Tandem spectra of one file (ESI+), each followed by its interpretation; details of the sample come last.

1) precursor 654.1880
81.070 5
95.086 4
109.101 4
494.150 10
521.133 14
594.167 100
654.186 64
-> Formula candidates: C25H36NO19+ (score 0.17, explains 94%). Mass differences fit C2H4O2 to 594.167. Retention 1185 s.

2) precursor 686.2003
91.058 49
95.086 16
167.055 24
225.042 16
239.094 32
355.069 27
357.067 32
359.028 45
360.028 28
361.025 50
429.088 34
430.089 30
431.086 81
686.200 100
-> By mass alone: 95.086 C7H11+. Retention 1184 s.

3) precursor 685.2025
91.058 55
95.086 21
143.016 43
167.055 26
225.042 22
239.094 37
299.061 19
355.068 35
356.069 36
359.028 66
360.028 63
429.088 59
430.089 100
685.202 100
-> Reads as siloxane background ion. This scan alone may not settle the call. Confidence 0.93. Retention 1183 s.

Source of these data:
Sample origin: Solanum
Instrument: Q Exactive Plus
Preparation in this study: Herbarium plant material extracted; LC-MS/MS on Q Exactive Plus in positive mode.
Study design: Herbarium leaf specimens from 15 Solanum species were profiled by untargeted LC-MS/MS. The design is a survey of species chemistry, with no treatment groups.
Material: herbarium plant specimen
Method: positive mode, Q Exactive Plus
Dataset: RFA Herbarium Solanum samples 2018
